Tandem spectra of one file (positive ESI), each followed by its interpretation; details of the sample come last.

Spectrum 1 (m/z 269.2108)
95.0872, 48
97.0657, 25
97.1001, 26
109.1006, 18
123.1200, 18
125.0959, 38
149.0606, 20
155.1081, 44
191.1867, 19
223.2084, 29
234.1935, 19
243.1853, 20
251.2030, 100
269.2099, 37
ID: Best ion formula, uncertain: C16H29O3+. Some main peaks are unassigned, so the spectrum may be mixed. RT = 5.8 min

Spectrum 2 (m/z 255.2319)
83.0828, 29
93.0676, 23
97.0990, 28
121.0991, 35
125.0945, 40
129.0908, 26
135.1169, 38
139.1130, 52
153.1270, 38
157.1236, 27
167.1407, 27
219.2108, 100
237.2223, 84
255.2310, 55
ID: Ion formula C16H31O2+; adduct and structure open. This scan alone may not settle the call. RT = 5.8 min

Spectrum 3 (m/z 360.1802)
105.0342, 23
139.1166, 7
142.1291, 8
149.0588, 13 (C9H9O2+)
151.1110, 8 (C10H15O+)
163.0747, 100 (C10H11O2+)
164.0778, 26
165.0880, 9
167.1083, 7
171.1358, 7
238.2262, 8
251.2361, 7
269.1152, 7 (C17H17O3+ (loss of C3H9NO2))
341.2641, 9
ID: Best ion formula, uncertain: C20H26NO5+. (p = 0.68). RT = 5.8 min

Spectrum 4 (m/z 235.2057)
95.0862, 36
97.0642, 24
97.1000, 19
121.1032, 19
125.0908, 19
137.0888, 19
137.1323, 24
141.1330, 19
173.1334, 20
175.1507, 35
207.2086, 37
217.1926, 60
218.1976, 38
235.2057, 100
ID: Ion formula C16H27O+; adduct and structure open. Some main peaks are unassigned, so the spectrum may be mixed. RT = 5.9 min

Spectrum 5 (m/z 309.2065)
99.0767, 7
107.0829, 9
135.0783, 9
151.1113, 9 (C10H15O+)
165.0913, 33 (C10H13O2+)
166.0959, 9
179.1056, 35 (C11H15O2+)
193.1232, 27
245.1875, 8 (C17H25O+ (loss of CH2O2 + H2O))
263.1983, 9 (C17H27O2+ (loss of CH2O2))
291.1959, 100 (C18H27O3+ (loss of H2O))
292.1999, 18
293.2106, 8
309.2067, 8 (C18H29O4+ precursor)
ID: Tentatively the lipid FA 18:4;O2 (C18H28O4, [M+H]+). (p = 0.57). RT = 5.9 min

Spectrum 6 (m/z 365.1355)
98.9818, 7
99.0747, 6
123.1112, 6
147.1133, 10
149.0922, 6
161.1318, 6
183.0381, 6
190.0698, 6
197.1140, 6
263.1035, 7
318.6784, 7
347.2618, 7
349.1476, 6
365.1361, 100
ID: Ion formula C20H22NaO5+; adduct and structure open. Another ion of the same compound would help confirm this. RT = 5.9 min

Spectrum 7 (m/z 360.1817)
105.0317, 15
106.0367, 5
109.1027, 5
110.8559, 4
113.0221, 5 (C5H5O3+)
163.0751, 100 (C10H11O2+)
163.1186, 5
164.0780, 11
170.0791, 4
173.1126, 4
192.1113, 6
307.2671, 5
315.7397, 5
343.1458, 7
ID: Best ion formula, uncertain: C20H26NO5+. (p = 0.85). RT = 5.9 min

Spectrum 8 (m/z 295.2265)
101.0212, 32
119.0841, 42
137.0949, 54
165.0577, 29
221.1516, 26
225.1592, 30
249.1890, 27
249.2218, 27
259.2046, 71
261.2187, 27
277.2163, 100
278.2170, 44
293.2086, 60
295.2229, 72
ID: Losses from the precursor: 2 H2O to 259.2046. Tentative formulas, best first: C18H31O3+ 0.91. Under C18H31O3+: assigned ions: 277.2163 C18H29O2+, 259.2046 C18H27O+, 249.2218 C17H29O+, 221.1516 C14H21O2+, 137.0949 C9H13O+, 119.0841 C9H11+. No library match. RT = 5.9 min

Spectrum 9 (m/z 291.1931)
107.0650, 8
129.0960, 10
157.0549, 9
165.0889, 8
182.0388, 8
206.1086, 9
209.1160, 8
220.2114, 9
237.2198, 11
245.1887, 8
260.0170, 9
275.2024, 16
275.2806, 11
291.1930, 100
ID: Best ion formula, uncertain: C16H28NaO3+. Another ion of the same compound would help confirm this. RT = 5.9 min

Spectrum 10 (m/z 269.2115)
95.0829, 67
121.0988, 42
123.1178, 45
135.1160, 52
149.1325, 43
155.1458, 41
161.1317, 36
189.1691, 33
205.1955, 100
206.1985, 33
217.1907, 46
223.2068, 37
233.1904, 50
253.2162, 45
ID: Ion formula C16H29O3+; adduct and structure open. Some main peaks are unassigned, so the spectrum may be mixed. RT = 6.1 min

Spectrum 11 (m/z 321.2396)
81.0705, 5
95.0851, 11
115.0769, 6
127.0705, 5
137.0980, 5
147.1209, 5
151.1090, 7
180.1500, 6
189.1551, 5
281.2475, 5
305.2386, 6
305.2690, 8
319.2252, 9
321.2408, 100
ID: Best ion formula, uncertain: C18H34NaO3+. The call may need more than this one scan. RT = 6.3 min

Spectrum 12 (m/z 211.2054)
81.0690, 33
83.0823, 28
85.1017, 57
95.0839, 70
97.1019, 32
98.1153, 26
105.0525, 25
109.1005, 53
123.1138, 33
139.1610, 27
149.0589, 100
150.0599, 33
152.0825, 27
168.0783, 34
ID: Best ion formula, uncertain: C14H27O+. Some main peaks are unassigned, so the spectrum may be mixed. RT = 7.1 min

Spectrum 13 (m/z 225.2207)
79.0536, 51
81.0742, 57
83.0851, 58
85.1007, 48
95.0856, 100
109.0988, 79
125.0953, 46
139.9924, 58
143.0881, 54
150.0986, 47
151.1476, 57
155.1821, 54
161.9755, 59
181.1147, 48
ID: Ion formula C15H29O+; adduct and structure open. This scan alone may not settle the call. Some main peaks are unassigned, so the spectrum may be mixed. RT = 7.4 min

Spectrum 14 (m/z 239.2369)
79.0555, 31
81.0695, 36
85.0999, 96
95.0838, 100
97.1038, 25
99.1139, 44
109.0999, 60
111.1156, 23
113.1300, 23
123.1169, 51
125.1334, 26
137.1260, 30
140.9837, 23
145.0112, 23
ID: C16H31O+; most likely C16H30O as [M+H]+. No structure assigned. Some main peaks are unassigned, so the spectrum may be mixed. RT = 7.8 min

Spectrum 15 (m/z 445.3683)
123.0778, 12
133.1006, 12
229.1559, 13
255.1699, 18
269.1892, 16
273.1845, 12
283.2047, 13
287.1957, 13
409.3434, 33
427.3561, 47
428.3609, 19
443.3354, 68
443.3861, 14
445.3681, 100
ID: Ion formula C29H49O3+; adduct and structure open. RT = 7.9 min

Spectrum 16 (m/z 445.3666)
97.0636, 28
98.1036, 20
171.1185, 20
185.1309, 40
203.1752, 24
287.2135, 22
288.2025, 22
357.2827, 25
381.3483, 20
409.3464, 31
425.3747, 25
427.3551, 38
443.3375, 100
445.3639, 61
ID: Best ion formula, uncertain: C29H49O3+. This scan alone may not settle the call. Some main peaks are unassigned, so the spectrum may be mixed. RT = 7.9 min

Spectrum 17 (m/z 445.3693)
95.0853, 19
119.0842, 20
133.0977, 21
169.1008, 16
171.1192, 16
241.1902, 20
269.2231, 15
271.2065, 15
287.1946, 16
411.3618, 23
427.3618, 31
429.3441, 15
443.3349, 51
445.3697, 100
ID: Small ions: 169.1008 C13H13+, 119.0842 C9H11+, 95.0853 C7H11+. No formula scored well. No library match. RT = 8.1 min

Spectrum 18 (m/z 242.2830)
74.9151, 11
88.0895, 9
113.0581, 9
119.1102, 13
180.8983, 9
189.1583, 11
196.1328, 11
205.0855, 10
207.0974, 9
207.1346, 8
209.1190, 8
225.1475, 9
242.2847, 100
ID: Best ion formula, uncertain: C16H36N+. This scan alone may not settle the call. RT = 8.4 min

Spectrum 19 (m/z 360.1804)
105.0316, 21
106.0360, 4
163.0746, 100 (C10H11O2+)
163.1026, 6
164.0775, 13
343.1579, 6
ID: Ion formula C20H26NO5+; adduct and structure open. This scan alone may not settle the call. (p = 0.97). RT = 8.5 min

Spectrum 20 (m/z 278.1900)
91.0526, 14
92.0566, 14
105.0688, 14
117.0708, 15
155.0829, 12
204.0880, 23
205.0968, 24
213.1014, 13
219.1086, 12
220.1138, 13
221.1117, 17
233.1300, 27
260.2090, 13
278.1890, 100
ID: Best ion formula, uncertain: C20H24N+. Some main peaks are unassigned, so the spectrum may be mixed. RT = 8.8 min

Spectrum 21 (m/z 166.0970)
107.0580, 11
120.0822, 21
124.0865, 100 (C6H10N3+ (loss of C2H2O))
125.0721, 13
148.0819, 7
149.0947, 9
151.0208, 6
166.0976, 58 (C8H12N3O+ precursor)
ID: Best ion formula, uncertain: C8H12N3O+. This scan alone may not settle the call. (p = 0.72). RT = 9.0 min

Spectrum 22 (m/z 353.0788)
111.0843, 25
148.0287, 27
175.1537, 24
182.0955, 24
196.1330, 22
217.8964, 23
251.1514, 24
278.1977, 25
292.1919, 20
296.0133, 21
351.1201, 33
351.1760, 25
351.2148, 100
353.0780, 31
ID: Best ion formula, uncertain: C18H18KO5+. Another ion of the same compound would help confirm this. Some main peaks are unassigned, so the spectrum may be mixed. RT = 9.0 min

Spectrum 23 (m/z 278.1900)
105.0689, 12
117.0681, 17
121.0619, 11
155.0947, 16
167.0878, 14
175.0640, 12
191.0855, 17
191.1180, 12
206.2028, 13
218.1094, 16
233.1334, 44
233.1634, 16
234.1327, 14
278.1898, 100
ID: Ion formula C20H24N+; adduct and structure open. RT = 9.0 min

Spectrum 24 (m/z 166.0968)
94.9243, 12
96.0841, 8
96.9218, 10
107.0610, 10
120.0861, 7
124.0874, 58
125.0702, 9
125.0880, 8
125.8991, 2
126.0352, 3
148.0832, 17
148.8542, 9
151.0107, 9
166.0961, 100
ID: Best ion formula, uncertain: C8H12N3O+. This scan alone may not settle the call. RT = 9.1 min

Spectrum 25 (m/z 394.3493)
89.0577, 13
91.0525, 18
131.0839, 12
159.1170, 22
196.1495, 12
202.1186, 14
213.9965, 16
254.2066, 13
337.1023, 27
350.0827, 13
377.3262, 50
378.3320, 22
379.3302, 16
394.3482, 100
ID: Small ions: 159.1170 C12H15+. No formula scored well. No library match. RT = 9.2 min

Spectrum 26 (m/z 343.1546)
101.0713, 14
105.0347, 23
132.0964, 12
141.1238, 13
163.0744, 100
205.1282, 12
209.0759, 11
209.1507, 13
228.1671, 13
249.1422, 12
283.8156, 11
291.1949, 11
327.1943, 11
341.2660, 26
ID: Likely Di(propylene glycol) dibenzoate, CC(COCC(C)OC(=O)c1ccccc1)OC(=O)c1ccccc1 or a close isomer (C20H22O5, [M+H]+). Some main peaks are unassigned, so the spectrum may be mixed. RT = 9.6 min

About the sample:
Species: Homo sapiens
Instrument: maXis
Preparation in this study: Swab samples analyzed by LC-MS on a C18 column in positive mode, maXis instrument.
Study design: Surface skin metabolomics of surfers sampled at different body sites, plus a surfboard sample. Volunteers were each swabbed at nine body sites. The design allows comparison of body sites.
Method: C18 column, positive mode, maXis
Material: skin swab, navel
Data set: Surferbiome London
